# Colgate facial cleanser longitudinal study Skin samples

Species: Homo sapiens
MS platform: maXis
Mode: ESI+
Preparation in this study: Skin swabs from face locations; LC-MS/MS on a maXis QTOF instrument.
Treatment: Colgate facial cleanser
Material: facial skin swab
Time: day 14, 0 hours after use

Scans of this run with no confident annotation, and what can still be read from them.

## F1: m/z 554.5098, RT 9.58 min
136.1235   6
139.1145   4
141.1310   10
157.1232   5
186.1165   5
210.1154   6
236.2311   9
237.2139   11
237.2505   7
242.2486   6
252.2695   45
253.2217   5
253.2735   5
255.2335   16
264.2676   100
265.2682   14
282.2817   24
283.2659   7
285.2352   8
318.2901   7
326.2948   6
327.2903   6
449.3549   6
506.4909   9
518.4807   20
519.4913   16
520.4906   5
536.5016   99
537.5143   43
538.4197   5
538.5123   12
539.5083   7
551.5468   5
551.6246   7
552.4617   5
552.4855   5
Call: Losses from the precursor: H2O to 536.5016. Likely formula C34H67NO4 ([M+H]+, ion C34H68NO4+). A better scan would help confirm this. Estimated probability 0.91.

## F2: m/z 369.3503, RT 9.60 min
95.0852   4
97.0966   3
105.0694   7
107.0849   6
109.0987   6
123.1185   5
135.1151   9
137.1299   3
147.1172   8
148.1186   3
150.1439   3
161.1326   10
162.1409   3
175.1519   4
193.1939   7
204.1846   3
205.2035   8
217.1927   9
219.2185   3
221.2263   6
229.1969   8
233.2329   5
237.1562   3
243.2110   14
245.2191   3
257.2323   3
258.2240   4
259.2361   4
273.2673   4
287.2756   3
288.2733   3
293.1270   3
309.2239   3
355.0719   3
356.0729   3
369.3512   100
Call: Fragment formulas: 243.2110 C18H27+, 161.1326 C12H17+, 147.1172 C11H15+, 105.0694 C8H9+. Composition C27H45+; not identified further.

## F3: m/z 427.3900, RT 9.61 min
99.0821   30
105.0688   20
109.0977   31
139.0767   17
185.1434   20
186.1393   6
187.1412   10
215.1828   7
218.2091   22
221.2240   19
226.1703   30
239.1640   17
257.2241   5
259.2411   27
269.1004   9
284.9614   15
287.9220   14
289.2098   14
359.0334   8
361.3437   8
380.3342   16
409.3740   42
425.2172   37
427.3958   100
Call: Composition C30H51O+; not identified further. A better scan would help confirm this.

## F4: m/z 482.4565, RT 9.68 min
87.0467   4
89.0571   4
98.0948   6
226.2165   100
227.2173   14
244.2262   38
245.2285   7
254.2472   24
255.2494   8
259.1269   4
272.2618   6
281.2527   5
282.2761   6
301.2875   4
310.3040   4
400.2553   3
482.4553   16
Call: Likely formula C30H59NO3 ([M+H]+, ion C30H60NO3+). A better scan would help confirm this. Estimated probability 0.89.

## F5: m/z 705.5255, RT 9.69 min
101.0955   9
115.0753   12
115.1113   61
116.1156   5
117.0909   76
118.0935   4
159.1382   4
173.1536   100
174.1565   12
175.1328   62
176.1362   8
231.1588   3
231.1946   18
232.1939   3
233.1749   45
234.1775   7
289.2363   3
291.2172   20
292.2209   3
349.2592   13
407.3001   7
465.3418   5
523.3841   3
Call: Candidate ion formulas, none certain: C42H73O8+ (82% of fragment height). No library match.

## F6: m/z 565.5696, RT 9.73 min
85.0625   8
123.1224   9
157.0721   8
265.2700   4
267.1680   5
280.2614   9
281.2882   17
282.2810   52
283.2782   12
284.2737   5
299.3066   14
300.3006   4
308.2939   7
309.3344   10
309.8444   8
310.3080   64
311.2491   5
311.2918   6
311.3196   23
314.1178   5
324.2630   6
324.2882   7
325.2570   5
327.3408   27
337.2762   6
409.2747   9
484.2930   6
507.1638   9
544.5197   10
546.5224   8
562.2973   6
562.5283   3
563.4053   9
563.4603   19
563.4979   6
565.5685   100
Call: [M+H]+ of C36H72N2O2; probably N-[2-(hexadecanoylamino)ethyl]octadecanamide, CCCCCCCCCCCCCCCCCC(=O)NCCNC(=O)CCCCCCCCCCCCCCC or a near isomer. A better scan would help confirm this. Estimated probability 0.73.
Candidates for C36H72N2O2 [M+H]+, with the chance of each: 0.73 N-[2-(hexadecanoylamino)ethyl]octadecanamide, CCCCCCCCCCCCCCCCCC(=O)NCCNC(=O)CCCCCCCCCCCCCCC; 0.27 something else

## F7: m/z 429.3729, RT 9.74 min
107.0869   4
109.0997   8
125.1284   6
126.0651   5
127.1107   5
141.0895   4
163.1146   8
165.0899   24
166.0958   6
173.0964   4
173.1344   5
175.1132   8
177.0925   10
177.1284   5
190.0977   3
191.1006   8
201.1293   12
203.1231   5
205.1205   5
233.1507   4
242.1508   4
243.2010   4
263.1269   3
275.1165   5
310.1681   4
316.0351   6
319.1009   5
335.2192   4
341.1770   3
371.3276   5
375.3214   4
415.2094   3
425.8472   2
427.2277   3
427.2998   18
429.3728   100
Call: Main product ions: 371.3276 C26H43O+, 177.1284 C12H17O+, 165.0899 C10H13O2+, 109.0997 C8H13+. Ion formula probably C29H49O2+.

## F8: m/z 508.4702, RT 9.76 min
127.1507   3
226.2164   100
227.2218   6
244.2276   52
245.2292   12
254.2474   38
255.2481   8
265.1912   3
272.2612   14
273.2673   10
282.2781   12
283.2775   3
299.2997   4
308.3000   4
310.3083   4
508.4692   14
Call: Main product ions: 282.2781 C18H36NO+, 254.2474 C16H32NO+, 244.2276 C14H30NO2+, 226.2164 C14H28NO+. Likely the lipid Cer 32:2;O2 (C32H61NO3, [M+H]+). Estimated probability 0.90.

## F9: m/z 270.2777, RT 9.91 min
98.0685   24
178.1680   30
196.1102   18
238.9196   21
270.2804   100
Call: Ion formula probably C17H36NO+. A better scan would help confirm this.

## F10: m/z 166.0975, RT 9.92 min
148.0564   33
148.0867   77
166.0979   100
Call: Losses from the precursor: H2O to 148.0867. Ion formula probably C8H12N3O+. A better scan would help confirm this. Estimated probability 0.65.

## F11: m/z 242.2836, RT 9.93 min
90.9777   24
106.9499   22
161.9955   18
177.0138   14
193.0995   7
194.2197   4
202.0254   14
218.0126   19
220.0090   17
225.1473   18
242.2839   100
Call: Ion formula probably C16H36N+.

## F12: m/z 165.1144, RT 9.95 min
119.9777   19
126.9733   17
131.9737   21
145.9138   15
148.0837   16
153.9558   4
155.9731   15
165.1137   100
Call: Ion formula probably C8H13N4+. A better scan would help confirm this. Much of the strong signal is not assigned to this ion.

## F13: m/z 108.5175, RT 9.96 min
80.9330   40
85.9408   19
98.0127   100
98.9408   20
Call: Likely inorganic or metal-containing ion. A better scan would help confirm this. Estimated probability 0.77.

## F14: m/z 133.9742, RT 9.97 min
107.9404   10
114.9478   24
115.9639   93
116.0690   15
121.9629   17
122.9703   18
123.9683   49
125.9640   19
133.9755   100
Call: Likely inorganic or metal-containing ion. A better scan would help confirm this. Estimated probability 0.63.

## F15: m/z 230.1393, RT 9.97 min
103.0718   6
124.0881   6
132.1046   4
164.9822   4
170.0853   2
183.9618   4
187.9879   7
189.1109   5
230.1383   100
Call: Ion formula probably C12H16N5+. Another ion of the same compound would help confirm this.

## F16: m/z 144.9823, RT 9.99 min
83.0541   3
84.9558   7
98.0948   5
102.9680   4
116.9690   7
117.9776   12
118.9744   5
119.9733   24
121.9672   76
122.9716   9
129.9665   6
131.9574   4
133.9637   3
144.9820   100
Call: Likely inorganic or metal-containing ion. Estimated probability 0.80.

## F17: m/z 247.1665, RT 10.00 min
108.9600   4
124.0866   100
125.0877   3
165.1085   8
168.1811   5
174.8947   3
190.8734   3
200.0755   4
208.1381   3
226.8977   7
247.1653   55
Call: Composition C12H19N6+; not identified further. A better scan would help confirm this. Estimated probability 0.92.

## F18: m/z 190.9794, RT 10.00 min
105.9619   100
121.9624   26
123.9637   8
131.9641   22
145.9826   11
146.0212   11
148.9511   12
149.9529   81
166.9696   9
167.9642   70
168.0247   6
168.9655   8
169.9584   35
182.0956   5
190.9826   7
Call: Likely inorganic or metal-containing ion. Estimated probability 0.80.
